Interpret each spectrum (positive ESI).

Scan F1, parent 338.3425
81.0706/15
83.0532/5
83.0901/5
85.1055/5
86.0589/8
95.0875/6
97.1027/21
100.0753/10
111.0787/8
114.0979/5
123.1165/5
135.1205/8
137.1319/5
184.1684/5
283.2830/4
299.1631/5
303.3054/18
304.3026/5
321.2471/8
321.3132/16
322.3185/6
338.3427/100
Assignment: Tentative composition C22H44NO+. RT = 518 s

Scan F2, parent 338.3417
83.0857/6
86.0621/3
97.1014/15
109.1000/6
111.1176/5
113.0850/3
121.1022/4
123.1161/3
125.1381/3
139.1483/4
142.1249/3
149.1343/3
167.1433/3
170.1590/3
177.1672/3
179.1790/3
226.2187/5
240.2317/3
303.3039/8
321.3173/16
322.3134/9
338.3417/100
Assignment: Likely the lipid FA 22:1 amide (C22H43NO, [M+H]+). (p = 0.74). RT = 521 s.
Annotated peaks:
  338.3417 C22H44NO+ (precursor)
  322.3134 C21H40NO+ loss of CH4
  321.3173 C22H41O+ loss of NH3
  226.2187 C14H28NO+
  167.1433 C11H19O+
  139.1483 C10H19+
  121.1022 C9H13+
  111.1176 C8H15+
  97.1014 C7H13+
  83.0857 C6H11+

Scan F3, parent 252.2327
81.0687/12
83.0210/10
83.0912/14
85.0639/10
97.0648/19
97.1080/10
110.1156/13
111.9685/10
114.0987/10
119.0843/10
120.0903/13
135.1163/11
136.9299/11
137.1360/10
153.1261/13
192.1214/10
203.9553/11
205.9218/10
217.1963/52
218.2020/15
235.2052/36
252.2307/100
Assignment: Mass differences fit H2O + NH3 to 217.1963. Formula: undetermined. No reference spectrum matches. RT = 532 s

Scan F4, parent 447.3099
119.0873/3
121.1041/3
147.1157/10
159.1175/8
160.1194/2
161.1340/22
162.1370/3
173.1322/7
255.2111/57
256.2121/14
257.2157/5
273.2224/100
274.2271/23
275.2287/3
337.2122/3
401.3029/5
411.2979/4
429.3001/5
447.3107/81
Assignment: Tentative composition C27H43O5+. This scan alone may not settle the call. (p = 0.81). RT = 534 s.
Annotated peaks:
  447.3107 C27H43O5+ (precursor)
  429.3001 C27H41O4+ loss of H2O
  273.2224 C19H29O+
  255.2111 C19H27+
  161.1340 C12H17+
  159.1175 C12H15+
Possible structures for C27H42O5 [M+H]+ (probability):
  0.23 CC1COC2(OC3CC4C5CCC6CC(O)CCC6(C)C5CCC4(C)C3C2C)C(O)C1=O
  0.77 not listed

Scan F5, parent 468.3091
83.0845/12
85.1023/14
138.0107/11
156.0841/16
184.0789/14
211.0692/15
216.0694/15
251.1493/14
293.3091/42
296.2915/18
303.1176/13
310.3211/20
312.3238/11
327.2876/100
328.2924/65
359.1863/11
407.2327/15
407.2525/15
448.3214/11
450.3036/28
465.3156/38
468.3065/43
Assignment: The ion is C22H47NO7P+. RT = 524 s

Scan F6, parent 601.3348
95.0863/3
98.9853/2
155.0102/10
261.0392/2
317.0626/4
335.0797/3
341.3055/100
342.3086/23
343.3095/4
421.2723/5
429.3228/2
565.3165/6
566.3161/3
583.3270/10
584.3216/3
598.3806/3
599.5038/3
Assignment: Likely the lipid LPI 18:0 (C27H53O12P, [M+H]+). (p = 0.79). RT = 542 s.
Annotated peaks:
  583.3270 C27H52O11P+ loss of H2O
  565.3165 C27H50O10P+ loss of 2 H2O
  421.2723 C21H42O6P+
  341.3055 C21H41O3+
  155.0102 C3H8O5P+

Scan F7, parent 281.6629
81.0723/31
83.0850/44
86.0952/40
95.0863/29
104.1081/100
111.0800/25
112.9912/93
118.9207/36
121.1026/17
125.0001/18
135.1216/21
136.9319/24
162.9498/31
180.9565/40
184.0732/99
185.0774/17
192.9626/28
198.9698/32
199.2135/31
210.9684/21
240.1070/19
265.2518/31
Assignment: Formula: undetermined. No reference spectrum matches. RT = 554 s

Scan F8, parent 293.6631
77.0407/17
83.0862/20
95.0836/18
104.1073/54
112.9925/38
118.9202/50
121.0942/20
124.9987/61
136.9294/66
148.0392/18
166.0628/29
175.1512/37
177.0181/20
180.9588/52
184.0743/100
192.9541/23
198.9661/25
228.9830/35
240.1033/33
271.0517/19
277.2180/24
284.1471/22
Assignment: Fragments with one fitting formula: 83.0862 C6H11+. Formula: undetermined. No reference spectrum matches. RT = 530 s

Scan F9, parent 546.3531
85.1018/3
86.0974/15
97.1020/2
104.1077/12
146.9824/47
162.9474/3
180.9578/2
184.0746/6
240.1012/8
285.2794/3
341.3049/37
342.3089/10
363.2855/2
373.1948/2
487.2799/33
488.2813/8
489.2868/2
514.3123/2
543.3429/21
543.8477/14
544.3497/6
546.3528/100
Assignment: Likely the lipid LPC 18:0 (C26H54NO7P, [M+Na]+). (p = 0.76). RT = 541 s.
Annotated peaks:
  487.2799 C23H45NaO7P+ loss of C3H9N
  285.2794 C18H37O2+
  146.9824 C2H5NaO4P+
  104.1077 C5H14NO+
  86.0974 C5H12N+
  85.1018 C6H13+

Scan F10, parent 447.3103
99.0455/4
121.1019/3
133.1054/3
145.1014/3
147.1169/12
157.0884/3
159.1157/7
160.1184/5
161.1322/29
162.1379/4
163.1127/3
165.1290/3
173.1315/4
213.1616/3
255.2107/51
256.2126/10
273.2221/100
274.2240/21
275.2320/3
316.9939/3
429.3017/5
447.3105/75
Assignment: Tentative composition C27H43O5+. This scan alone may not settle the call. (p = 0.81). RT = 535 s.
Annotated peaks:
  447.3105 C27H43O5+ (precursor)
  429.3017 C27H41O4+ loss of H2O
  273.2221 C19H29O+
  147.1169 C11H15+
Possible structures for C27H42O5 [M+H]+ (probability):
  0.23 CC1COC2(OC3CC4C5CCC6CC(O)CCC6(C)C5CCC4(C)C3C2C)C(O)C1=O
  0.77 not listed

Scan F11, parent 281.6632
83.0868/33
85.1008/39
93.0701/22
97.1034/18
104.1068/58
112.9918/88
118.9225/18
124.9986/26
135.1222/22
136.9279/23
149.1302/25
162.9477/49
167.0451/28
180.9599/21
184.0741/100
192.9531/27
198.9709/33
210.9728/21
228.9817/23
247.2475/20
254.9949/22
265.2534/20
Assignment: Formula: undetermined. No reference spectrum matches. RT = 553 s

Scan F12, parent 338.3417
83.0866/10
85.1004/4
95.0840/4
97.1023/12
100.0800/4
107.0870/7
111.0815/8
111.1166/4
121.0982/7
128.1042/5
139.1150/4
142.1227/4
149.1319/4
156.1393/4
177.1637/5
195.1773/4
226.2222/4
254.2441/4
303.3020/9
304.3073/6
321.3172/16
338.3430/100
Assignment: Likely the lipid FA 22:1 amide (C22H43NO, [M+H]+). RT = 519 s

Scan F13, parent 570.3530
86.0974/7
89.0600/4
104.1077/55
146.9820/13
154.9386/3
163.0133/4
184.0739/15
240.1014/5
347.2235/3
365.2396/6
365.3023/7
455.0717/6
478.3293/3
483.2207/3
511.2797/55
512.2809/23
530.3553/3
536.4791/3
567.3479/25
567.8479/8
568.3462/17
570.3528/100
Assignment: Ion C28H54NNaO7P+, likely [M+Na]+ of C28H54NO7P; structure open. Likely class: Glycerophospholipids. (p = 0.94). RT = 529 s.
Annotated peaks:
  511.2797 C25H45NaO7P+ loss of C3H9N
  163.0133 C3H9NaO4P+
  154.9386 CO7P+
  146.9820 C2H5NaO4P+
  104.1077 C5H14NO+
  86.0974 C5H12N+

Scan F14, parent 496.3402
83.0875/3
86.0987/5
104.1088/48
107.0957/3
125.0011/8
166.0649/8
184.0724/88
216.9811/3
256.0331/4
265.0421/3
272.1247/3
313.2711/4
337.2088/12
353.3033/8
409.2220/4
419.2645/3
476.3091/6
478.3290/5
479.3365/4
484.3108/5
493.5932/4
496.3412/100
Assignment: The ion is C24H51NO7P+. RT = 535 s

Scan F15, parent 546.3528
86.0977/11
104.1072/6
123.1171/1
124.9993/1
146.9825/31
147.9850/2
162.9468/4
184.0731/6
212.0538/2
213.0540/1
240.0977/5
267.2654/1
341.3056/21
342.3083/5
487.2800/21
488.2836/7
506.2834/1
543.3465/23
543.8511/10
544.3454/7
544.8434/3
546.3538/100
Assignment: Likely the lipid LPC 18:0 (C26H54NO7P, [M+Na]+). (p = 0.76). RT = 542 s.
Annotated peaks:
  546.3538 C26H54NNaO7P+ (precursor)
  487.2800 C23H45NaO7P+ loss of C3H9N
  341.3056 C21H41O3+
  184.0731 C9H12O4+•
  146.9825 C2H5NaO4P+
  123.1171 C9H15+
  104.1072 C5H14NO+
  86.0977 C5H12N+

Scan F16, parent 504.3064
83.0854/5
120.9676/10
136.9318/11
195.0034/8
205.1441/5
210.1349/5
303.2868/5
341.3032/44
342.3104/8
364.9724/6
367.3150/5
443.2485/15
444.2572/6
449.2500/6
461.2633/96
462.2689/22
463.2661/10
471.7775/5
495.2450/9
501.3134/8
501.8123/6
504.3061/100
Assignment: The ion is C23H48NNaO7P+. This scan alone may not settle the call. RT = 547 s

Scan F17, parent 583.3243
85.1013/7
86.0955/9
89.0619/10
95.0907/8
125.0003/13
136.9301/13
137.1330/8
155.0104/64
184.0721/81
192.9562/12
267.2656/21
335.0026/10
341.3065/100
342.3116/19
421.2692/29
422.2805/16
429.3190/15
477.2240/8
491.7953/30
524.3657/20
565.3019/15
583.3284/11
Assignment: Fragments with one fitting formula: 137.1330 C10H17+, 85.1013 C6H13+. Formula: undetermined. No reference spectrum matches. RT = 542 s

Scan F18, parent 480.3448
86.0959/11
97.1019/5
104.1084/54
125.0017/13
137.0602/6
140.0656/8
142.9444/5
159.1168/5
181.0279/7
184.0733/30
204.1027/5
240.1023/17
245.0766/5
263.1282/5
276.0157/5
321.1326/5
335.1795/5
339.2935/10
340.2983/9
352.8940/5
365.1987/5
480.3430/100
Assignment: Fragments with one fitting formula: 97.1019 C7H13+. Formula: undetermined. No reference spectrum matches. RT = 521 s

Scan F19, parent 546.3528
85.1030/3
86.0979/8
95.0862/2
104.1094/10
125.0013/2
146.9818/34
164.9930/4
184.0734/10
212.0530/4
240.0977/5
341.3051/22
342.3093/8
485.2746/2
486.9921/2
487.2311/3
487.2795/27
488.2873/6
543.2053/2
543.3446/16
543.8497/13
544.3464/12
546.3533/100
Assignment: Likely the lipid LPC 18:0 (C26H54NO7P, [M+Na]+). RT = 543 s

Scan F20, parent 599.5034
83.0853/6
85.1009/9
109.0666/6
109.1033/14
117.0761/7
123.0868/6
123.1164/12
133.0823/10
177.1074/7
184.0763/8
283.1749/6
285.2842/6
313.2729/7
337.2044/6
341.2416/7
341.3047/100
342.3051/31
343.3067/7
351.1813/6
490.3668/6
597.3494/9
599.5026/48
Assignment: Fragments with one fitting formula: 85.1009 C6H13+, 83.0853 C6H11+. Formula: undetermined. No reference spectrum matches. RT = 532 s

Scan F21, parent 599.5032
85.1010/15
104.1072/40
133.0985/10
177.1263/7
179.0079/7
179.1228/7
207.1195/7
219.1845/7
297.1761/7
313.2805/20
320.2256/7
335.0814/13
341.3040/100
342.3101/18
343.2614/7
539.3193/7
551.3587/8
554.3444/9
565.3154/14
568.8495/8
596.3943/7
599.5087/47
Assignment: Fragments with one fitting formula: 104.1072 C5H14NO+, 85.1010 C6H13+. Formula: undetermined. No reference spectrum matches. RT = 549 s

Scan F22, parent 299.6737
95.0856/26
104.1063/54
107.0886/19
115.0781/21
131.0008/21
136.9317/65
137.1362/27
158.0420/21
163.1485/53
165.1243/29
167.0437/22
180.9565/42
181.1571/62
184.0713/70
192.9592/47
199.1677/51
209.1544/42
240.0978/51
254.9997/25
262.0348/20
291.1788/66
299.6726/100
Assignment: Fragments with one fitting formula: 95.0856 C7H11+. Formula: undetermined. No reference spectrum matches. RT = 554 s

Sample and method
Sample origin: Mus musculus
Acquired on: maXis 4G
Preparation in this study: Plasma extracted with 100% methanol, lyophilized, resuspended in 50:50 methanol:water; undiluted and 10x dilution injected; LC-MS/MS on maXis 4G qTOF.
Extract: methanol
Material: peripheral blood plasma
Setting: specific-pathogen-free
Dose: undiluted
Dataset: GF vs SPF murine portal peripheral blood
